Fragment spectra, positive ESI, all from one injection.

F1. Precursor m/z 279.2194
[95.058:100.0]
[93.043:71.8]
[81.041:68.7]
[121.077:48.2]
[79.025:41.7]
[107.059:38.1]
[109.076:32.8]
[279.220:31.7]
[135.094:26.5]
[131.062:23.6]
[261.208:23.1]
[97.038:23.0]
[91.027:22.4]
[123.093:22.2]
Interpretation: Precursor loses H2O to 261.208. Low-mass fragments fit 109.076 C6H9N2+. Retention 4.6 min.

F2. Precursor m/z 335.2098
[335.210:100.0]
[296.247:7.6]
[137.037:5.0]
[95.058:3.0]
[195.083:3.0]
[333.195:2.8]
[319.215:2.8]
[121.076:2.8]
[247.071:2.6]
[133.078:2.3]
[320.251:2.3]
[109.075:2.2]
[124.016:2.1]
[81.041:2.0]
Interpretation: Low-mass fragments fit 121.076 C7H9N2+. Retention 4.7 min.

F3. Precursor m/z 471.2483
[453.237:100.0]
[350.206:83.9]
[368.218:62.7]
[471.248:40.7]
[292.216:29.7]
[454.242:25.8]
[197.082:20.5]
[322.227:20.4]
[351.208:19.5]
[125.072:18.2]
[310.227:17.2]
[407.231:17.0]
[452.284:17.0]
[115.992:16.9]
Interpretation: Precursor loses H2O to 453.237, CH2O2 + H2O to 407.231. Low-mass fragments fit 125.072 C6H9N2O+. Retention 4.7 min.

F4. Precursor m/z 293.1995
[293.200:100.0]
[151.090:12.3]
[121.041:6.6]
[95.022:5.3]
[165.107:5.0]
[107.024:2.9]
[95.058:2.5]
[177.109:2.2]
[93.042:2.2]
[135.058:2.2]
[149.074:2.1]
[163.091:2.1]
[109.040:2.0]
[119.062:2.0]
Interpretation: No confident match or formula. Retention 4.7 min.

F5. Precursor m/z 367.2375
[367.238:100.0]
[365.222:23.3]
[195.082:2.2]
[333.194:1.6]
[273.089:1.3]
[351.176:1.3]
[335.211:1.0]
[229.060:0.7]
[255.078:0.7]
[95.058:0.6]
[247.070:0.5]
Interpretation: Ion formula probably C23H31N2O2+. A better scan would help confirm this. Retention 4.8 min.

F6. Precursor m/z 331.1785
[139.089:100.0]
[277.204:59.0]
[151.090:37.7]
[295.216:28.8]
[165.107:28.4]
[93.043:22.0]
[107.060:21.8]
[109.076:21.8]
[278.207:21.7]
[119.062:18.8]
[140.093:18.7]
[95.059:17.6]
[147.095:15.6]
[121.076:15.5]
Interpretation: Low-mass fragments fit 121.076 C7H9N2+, 109.076 C6H9N2+, 107.060 C6H7N2+. Retention 4.8 min.

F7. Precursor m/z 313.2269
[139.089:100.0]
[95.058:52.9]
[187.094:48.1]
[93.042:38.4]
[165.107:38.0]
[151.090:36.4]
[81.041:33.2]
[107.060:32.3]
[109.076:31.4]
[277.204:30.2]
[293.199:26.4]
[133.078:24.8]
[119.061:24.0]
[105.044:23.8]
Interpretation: Precursor loses 2 H2O to 277.204. Low-mass fragments fit 109.076 C6H9N2+, 107.060 C6H7N2+, 105.044 C6H5N2+. Retention 4.9 min.

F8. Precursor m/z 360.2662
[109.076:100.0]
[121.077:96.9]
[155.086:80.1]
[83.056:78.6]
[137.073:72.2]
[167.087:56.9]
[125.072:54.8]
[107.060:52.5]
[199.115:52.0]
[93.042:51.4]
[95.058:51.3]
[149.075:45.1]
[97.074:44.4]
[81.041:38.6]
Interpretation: Low-mass fragments fit 155.086 C12H11+, 109.076 C6H9N2+, 107.060 C6H7N2+. Retention 4.9 min.

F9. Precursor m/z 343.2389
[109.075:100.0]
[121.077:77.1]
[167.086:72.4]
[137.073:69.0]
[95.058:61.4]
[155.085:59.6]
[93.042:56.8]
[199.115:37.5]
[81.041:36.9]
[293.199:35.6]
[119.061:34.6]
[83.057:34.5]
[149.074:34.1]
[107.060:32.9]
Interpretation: Low-mass fragments fit 155.085 C12H11+, 109.075 C6H9N2+, 107.060 C6H7N2+. Retention 4.9 min.

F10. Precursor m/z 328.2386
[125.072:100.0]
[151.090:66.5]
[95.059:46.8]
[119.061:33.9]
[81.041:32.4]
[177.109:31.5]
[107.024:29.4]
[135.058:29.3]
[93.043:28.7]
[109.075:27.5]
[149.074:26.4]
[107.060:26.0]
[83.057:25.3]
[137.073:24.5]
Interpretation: Low-mass fragments fit 119.061 C7H7N2+, 109.075 C6H9N2+, 107.060 C6H7N2+. Retention 5.0 min.

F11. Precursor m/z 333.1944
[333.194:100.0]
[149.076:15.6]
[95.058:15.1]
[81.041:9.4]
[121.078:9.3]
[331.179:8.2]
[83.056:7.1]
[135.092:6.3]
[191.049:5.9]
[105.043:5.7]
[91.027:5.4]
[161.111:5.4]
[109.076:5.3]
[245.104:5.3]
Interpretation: Ion formula probably C17H25N4O3+. A better scan would help confirm this. Retention 5.0 min.

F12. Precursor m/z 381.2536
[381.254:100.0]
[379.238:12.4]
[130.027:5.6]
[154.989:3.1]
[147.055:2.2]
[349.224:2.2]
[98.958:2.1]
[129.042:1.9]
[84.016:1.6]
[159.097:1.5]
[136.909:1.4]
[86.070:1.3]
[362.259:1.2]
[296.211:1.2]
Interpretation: No confident match or formula. Retention 5.0 min.

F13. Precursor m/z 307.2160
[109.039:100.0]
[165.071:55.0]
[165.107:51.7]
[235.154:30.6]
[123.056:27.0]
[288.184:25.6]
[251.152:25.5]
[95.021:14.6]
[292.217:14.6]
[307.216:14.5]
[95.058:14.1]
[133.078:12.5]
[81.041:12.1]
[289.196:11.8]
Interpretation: Precursor loses C4H8 to 251.152. Retention 5.0 min.

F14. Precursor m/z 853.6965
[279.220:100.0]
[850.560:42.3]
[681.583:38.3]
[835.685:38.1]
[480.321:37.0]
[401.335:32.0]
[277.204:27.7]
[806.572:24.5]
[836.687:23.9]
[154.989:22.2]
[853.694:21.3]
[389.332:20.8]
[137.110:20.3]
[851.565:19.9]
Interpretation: Precursor loses H2O to 835.685. Retention 5.1 min.

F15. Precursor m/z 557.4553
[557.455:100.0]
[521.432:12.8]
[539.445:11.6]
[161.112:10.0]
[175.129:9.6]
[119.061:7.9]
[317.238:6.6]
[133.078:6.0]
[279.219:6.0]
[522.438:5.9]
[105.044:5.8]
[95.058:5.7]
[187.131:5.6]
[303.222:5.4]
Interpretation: Precursor loses H2O to 539.445, 2 H2O to 521.432. Retention 5.1 min.

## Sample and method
Organism or sample type: Polyporus leptocephalus
Acquired on: impact HD
Material: mushroom fruiting body tissue
Setting: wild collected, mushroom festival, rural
Extract: methanol
Project: Mount Pisgah Mushrooms 2019 Samples
Repository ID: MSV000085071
